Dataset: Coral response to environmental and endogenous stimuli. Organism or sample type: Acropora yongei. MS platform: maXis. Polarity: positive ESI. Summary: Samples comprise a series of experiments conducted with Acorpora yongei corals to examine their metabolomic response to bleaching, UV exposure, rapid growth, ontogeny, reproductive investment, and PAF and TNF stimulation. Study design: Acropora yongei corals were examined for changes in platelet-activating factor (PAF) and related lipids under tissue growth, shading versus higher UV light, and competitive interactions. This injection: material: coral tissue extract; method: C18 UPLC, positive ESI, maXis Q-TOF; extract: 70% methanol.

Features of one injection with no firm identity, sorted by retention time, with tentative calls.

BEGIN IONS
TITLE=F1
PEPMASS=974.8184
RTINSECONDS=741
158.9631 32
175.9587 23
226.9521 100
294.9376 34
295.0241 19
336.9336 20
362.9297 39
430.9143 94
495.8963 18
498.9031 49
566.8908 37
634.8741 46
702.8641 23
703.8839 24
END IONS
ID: Tentative composition C63H108NO6+. Much of the strong signal is not assigned to this ion.

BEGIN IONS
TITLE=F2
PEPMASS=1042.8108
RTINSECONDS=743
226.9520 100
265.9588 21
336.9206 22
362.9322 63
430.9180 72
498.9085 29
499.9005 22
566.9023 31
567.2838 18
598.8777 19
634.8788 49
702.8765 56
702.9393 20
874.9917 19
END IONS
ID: Tentative composition C64H109NNaO8+. Another ion of the same compound would help confirm this. Much of the strong signal is not assigned to this ion.

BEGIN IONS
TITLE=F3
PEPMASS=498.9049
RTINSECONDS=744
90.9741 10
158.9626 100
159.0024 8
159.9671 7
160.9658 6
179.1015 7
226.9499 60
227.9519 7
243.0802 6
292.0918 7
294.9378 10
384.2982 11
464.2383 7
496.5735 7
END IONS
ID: Reads as inorganic or metal-containing ion. (p = 0.80)

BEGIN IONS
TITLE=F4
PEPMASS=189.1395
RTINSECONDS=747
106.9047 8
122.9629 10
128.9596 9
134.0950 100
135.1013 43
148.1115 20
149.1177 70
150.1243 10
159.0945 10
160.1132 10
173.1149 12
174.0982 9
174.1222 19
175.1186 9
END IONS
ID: Tentative composition C12H17N2+. A better scan would help confirm this. Much of the strong signal is not assigned to this ion.

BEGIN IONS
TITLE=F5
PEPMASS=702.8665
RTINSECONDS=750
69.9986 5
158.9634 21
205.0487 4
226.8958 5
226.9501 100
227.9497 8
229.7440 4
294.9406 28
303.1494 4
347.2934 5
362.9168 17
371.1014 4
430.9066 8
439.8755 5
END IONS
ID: Probably not a sample metabolite as such: salt cluster ion, C7H14O21P2Na9+. A better scan would help confirm this. (p = 0.76)

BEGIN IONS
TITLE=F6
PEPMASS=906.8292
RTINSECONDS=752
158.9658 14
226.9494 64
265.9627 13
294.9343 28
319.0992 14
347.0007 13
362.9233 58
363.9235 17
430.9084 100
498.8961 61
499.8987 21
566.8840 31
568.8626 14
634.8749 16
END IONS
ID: Probably not a sample metabolite as such: salt cluster ion, C13H13O26Na14+. A better scan would help confirm this. (p = 0.88)

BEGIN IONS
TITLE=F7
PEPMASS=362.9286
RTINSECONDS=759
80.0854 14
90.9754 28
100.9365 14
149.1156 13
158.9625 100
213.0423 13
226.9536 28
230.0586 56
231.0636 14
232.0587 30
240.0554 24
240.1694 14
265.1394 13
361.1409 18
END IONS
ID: Reads as inorganic or metal-containing ion. A better scan would help confirm this. (p = 0.73)

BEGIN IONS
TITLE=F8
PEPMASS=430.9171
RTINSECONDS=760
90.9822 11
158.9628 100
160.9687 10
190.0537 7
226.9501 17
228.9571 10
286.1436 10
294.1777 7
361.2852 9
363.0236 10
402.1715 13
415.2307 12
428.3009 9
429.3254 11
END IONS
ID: Reads as inorganic or metal-containing ion. A better scan would help confirm this. (p = 0.78)

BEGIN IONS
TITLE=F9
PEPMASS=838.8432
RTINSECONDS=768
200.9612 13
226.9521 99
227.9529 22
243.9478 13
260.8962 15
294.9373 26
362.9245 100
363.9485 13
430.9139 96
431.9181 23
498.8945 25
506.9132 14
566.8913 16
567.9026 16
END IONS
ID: Probably not a sample metabolite as such: salt cluster ion, C9H8O17F12P2Na7+. A better scan would help confirm this. (p = 0.67)

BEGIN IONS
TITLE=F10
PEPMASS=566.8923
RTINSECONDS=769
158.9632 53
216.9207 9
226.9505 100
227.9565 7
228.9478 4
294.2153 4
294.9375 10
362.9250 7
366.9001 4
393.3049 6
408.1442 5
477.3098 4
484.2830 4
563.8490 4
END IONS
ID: Probably not a sample metabolite as such: salt cluster ion, C8O8F12Na5+. (p = 0.86)

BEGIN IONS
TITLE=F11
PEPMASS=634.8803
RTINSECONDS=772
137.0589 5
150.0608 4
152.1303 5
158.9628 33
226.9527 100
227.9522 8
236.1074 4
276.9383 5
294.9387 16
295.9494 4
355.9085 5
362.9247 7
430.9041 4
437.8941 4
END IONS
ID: Reads as inorganic or metal-containing ion. (p = 0.80)

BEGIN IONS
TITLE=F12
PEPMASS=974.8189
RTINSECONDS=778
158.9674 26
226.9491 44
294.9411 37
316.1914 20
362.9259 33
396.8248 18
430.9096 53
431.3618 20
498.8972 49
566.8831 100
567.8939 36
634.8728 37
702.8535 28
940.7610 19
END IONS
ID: Tentative composition C63H108NO6+. Much of the strong signal is not assigned to this ion.

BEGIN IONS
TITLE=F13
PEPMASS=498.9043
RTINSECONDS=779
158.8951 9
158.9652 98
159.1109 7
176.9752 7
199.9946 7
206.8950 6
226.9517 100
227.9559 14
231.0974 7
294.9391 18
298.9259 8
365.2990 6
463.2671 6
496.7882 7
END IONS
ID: Reads as inorganic or metal-containing ion. (p = 0.80)

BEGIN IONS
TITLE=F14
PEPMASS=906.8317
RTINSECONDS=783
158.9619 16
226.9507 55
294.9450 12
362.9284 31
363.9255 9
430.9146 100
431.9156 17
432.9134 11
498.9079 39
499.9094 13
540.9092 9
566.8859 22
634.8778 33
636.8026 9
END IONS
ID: Probably not a sample metabolite as such: salt cluster ion, C13H13O26Na14+. (p = 0.64)

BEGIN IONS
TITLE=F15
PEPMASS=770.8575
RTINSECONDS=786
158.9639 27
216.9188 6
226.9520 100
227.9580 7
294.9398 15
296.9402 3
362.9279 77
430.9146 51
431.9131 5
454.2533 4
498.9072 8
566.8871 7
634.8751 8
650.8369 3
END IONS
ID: Probably not a sample metabolite as such: salt cluster ion, C11H7O18F6Na10+. (p = 0.90)
